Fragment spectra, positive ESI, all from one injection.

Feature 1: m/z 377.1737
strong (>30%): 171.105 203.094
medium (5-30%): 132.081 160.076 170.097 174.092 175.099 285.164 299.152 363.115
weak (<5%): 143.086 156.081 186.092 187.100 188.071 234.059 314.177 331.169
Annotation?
Low-mass fragments fit 132.081 C9H10N+. RT = 25.7 min

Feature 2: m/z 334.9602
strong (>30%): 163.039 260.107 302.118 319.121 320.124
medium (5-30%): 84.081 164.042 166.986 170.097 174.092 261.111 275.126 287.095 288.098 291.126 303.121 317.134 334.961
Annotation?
Low-mass fragments fit 84.081 C5H10N+. RT = 25.7 min

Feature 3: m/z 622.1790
strong (>30%): 170.097 174.092
medium (5-30%): 110.072 [C5H8N3+] 124.087 [C6H10N3+] 131.073 144.081 [C10H10N+] 146.097 [C10H12N+] 157.089 168.078 [C7H10N3O2+] 169.089 [C12H11N+•] 171.101 172.076 [C11H10NO+] 184.076 186.092 [C12H12NO+] 202.086 [C12H12NO2+] 206.063 234.059 359.093
Best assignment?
[M+H]+ of C30H31N5O6S2; a weak lead is CN(C)c1cccc2c(S(=O)(=O)NC(Cc3cn(S(=O)(=O)c4cccc5c(N(C)C)cccc45)cn3)C(=O)O)cccc12 or something close to it. RT = 25.8 min.
Possible structures for C30H31N5O6S2 [M+H]+ (probability): CN(C)c1cccc2c(S(=O)(=O)NC(Cc3cn(S(=O)(=O)c4cccc5c(N(C)C)cccc45)cn3)C(=O)O)cccc12, p=0.35; CN(C)c1cccc2c(S(=O)(=O)N(C(Cc3cnc[nH]3)C(=O)O)S(=O)(=O)c3cccc4c(N(C)C)cccc34)cccc12, p=0.06; not listed, p=0.59

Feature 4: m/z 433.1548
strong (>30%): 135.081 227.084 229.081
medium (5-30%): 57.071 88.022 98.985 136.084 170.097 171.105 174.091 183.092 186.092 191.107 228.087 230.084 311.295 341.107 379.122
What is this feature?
Low-mass fragments fit 57.071 C4H9+. Ranked ion formulas (unconfirmed): C20H25N4O5S+ (82% of fragment height). RT = 25.8 min

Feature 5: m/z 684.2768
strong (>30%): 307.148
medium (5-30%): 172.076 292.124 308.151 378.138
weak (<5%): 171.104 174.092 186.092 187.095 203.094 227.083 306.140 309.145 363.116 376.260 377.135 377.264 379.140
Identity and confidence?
Ranked ion formulas (unconfirmed): C30H48NNaO13P+ (98% of fragment height). RT = 25.8 min

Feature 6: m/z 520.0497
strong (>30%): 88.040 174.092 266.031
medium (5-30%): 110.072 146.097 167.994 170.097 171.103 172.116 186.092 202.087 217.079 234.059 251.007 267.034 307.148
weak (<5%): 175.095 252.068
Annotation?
Low-mass fragments fit 146.097 C10H12N+, 110.072 C5H8N3+, 88.040 C3H6NO2+. RT = 25.8 min

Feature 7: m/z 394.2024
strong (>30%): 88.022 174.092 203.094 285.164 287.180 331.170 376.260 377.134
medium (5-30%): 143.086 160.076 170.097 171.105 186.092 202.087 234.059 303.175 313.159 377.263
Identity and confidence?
Low-mass fragments fit 143.086 C11H11+. RT = 25.8 min

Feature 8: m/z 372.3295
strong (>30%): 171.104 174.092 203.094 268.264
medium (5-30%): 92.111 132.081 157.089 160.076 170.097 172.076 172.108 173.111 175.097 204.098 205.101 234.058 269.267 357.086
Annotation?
Low-mass fragments fit 132.081 C9H10N+. RT = 25.8 min

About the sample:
Source given for the study: environmental samples
Method: amino acid targeted analysis
Material: fracking fluid
Dataset: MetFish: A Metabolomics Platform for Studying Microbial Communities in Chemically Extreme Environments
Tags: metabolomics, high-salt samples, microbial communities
